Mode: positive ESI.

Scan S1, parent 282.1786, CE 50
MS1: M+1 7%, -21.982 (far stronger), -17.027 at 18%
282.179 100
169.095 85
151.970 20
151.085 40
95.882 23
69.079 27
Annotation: C12H25N3NaO3+; most likely C12H25N3O3 as [M+Na]+. No structure assigned. Likely class: Carboxylic acids and derivatives. A better scan would help confirm this. (p = 0.90). RT = 690 s

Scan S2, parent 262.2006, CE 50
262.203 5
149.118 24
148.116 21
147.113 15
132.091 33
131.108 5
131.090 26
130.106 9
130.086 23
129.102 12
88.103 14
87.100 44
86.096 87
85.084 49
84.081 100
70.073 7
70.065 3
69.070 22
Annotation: Low-mass fragments fit 130.086 C6H12NO2+, 86.096 C5H12N+, 84.081 C5H10N+. The spectrum may be mixed. RT = 690 s

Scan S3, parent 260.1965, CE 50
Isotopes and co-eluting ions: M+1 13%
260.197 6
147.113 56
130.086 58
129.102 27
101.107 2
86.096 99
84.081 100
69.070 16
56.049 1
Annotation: C12H26N3O3+; most likely C12H25N3O3 as [M+H]+. No structure assigned. (p = 0.99). RT = 691 s.
Ranked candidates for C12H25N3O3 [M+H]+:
isoleucyl-lysine, CCC(C)C(N)C(=O)NC(CCCCN)C(=O)O (0.20)
leucyllysine, CC(C)CC(N)C(=O)NC(CCCCN)C(=O)O (0.12)
other (0.68)

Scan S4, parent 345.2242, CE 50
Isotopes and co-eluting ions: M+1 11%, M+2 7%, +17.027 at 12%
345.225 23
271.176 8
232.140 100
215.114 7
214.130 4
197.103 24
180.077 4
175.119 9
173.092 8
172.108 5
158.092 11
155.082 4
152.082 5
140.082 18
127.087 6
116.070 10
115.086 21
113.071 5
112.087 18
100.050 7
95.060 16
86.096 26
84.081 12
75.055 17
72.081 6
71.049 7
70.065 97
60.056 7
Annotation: Tentatively Gly-Arg-Ile, CCC(C)C(NC(=O)C(CCCN=C(N)N)NC(=O)CN)C(=O)O or a related isomer (C14H28N6O4, [M+H]+). Likely class: Polypeptides. (p = 0.51). RT = 691 s

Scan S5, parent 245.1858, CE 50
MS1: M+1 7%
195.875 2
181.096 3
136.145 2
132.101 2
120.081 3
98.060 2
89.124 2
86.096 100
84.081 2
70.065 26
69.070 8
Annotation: Tentatively H-Leu-Ile-OH, CCC(C)C(NC(=O)C(N)CC(C)C)C(=O)O or a related isomer (C12H24N2O3, [M+H]+). Likely class: Carboxylic acids and derivatives. (p = 0.58). RT = 691 s

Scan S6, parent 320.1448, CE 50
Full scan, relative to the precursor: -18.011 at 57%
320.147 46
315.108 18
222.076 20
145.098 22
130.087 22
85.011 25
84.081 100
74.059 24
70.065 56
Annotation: C12H22N3O7+; most likely C12H21N3O7 as [M+H]+. No structure assigned. A better scan would help confirm this. (p = 0.89). RT = 691 s.
Ranked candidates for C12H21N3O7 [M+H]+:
Thr-Glu-Ala, CC(NC(=O)C(CCC(=O)O)NC(=O)C(N)C(C)O)C(=O)O (0.07)
Thr-Ala-Glu, CC(NC(=O)C(N)C(C)O)C(=O)NC(CCC(=O)O)C(=O)O (0.03)
other (0.90)

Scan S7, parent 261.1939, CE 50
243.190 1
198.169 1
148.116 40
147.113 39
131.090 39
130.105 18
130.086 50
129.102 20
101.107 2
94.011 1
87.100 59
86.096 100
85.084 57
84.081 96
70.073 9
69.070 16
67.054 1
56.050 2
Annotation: Low-mass fragments fit 130.086 C6H12NO2+, 86.096 C5H12N+, 84.081 C5H10N+. The spectrum may be mixed. RT = 692 s

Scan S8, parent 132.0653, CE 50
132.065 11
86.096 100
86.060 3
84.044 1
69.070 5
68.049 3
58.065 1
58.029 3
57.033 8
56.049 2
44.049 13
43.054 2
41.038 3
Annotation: The ion is C5H10NO3+. Much of the strong signal is not assigned to this ion. The spectrum may be mixed. RT = 692 s

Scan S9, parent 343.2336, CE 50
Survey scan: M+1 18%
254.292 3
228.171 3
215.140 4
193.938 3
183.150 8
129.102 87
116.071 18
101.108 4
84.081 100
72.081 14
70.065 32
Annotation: Tentatively Lys-Val-Pro, CC(C)C(NC(=O)C(N)CCCCN)C(=O)N1CCCC1C(=O)O or a related isomer (C16H30N4O4, [M+H]+). Likely class: Carboxylic acids and derivatives. (p = 0.50). RT = 692 s.
Ranked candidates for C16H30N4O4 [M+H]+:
Lys-Val-Pro, CC(C)C(NC(=O)C(N)CCCCN)C(=O)N1CCCC1C(=O)O (0.38)
Val-Lys-Pro, CC(C)C(N)C(=O)NC(CCCCN)C(=O)N1CCCC1C(=O)O (0.03)
other (0.59)

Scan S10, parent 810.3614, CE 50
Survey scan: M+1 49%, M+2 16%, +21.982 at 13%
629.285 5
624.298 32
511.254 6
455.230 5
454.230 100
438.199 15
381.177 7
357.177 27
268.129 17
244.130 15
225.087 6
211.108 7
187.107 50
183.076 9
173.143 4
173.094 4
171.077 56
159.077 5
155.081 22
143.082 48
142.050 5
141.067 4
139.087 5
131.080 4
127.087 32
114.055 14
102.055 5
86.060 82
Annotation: C34H52N9O14+; most likely C34H51N9O14 as [M+H]+. No structure assigned. (p = 0.76). RT = 692 s.
Ranked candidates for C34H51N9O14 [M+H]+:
CC(NC(=O)C1CCCN1C(=O)CNC(=O)C1CC(O)CN1C(=O)C1CCCN1C(=O)CNC(=O)C1CC(O)CN1C(=O)C(CCC(=O)O)NC(=O)CN)C(=O)O (in silico) (0.14)
other (0.86)

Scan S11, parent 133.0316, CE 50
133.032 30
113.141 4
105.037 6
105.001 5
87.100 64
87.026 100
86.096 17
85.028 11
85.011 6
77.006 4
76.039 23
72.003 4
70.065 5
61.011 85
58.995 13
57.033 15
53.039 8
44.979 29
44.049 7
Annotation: Losses from the precursor: CH2O2 to 87.026. Low-mass fragments fit 85.028 C4H5O2+, 57.033 C3H5O+, 53.039 C4H5+. The spectrum may be mixed. RT = 692 s

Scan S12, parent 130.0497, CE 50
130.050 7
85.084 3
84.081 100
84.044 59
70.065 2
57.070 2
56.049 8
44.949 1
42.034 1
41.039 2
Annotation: Losses from the precursor: CH2O2 to 84.044. The ion is C5H8NO3+. Much of the strong signal is not assigned to this ion. The spectrum may be mixed. RT = 692 s

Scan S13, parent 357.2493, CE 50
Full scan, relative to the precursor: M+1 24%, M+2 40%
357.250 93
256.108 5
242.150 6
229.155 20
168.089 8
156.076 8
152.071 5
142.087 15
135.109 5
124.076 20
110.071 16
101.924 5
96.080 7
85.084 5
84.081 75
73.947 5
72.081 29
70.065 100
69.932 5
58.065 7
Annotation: C17H33N4O4+; most likely C17H32N4O4 as [M+H]+. No structure assigned. (p = 0.73). RT = 692 s

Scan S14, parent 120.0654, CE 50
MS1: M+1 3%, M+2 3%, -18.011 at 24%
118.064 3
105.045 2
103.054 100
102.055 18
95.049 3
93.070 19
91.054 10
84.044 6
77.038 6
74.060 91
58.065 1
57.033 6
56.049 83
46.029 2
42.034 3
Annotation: Losses from the precursor: H2O to 102.055, CH2O2 to 74.060, CH2O2 + H2O to 56.049. The ion is C4H10NO3+. (p = 1.00). RT = 693 s

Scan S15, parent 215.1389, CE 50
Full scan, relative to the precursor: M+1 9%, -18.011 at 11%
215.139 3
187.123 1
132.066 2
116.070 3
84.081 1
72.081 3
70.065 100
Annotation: [M+H]+ of C10H18N2O3; probably H-Pro-Val-OH, CC(C)C(NC(=O)C1CCCN1)C(=O)O or a near isomer. (p = 0.78). RT = 693 s.
Ranked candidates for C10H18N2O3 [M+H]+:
H-Pro-Val-OH, CC(C)C(NC(=O)C1CCCN1)C(=O)O (0.78)
other (0.22)

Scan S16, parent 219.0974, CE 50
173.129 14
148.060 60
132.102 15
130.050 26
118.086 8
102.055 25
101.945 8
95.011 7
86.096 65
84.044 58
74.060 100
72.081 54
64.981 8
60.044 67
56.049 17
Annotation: Tentatively Alanine glutamate, CC(N)C(=O)NC(CCC(=O)O)C(=O)O or a related isomer (C8H14N2O5, [M+H]+). Likely class: Carboxylic acids and derivatives. (p = 0.66). RT = 693 s.
Ranked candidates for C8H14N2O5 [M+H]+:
Alanine glutamate, CC(N)C(=O)NC(CCC(=O)O)C(=O)O (0.66)
other (0.34)

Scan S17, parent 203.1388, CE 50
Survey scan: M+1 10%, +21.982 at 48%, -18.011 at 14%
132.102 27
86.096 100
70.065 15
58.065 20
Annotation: C9H19N2O3+; most likely C9H18N2O3 as [M+H]+. No structure assigned. (p = 0.72). RT = 693 s.
Ranked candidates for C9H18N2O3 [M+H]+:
Ala-Ile, CCC(C)C(NC(=O)C(C)N)C(=O)O (0.29)
other (0.71)

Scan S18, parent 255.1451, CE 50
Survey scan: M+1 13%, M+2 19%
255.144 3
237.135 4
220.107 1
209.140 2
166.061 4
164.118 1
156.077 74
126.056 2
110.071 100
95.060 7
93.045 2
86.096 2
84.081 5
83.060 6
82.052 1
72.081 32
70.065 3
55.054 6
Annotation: [M+H]+ of C11H18N4O3; probably valylhistidine, CC(C)C(N)C(=O)NC(Cc1cnc[nH]1)C(=O)O or a near isomer. Likely class: Carboxylic acids and derivatives. (p = 0.73). RT = 694 s.
Ranked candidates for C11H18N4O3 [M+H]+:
valylhistidine, CC(C)C(N)C(=O)NC(Cc1cnc[nH]1)C(=O)O (0.73)
other (0.27)

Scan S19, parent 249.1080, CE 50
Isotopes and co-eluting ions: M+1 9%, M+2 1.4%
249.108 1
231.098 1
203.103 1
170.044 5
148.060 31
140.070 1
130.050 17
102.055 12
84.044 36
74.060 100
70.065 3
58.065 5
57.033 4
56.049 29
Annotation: [M+H]+ of C9H16N2O6; probably Thr-Glu, CC(O)C(N)C(=O)NC(CCC(=O)O)C(=O)O or a near isomer. Likely class: Carboxylic acids and derivatives. (p = 0.72). RT = 694 s.
Ranked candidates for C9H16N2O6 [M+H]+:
Thr-Glu, CC(O)C(N)C(=O)NC(CCC(=O)O)C(=O)O (0.72)
other (0.28)

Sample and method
Sample origin: Escherichia coli
Acquired on: Thermo Orbitrap Exploris 240
Material: culture supernatant
Strain: clinical isolate
Time: 0 h
Dose: 4x MIC
Data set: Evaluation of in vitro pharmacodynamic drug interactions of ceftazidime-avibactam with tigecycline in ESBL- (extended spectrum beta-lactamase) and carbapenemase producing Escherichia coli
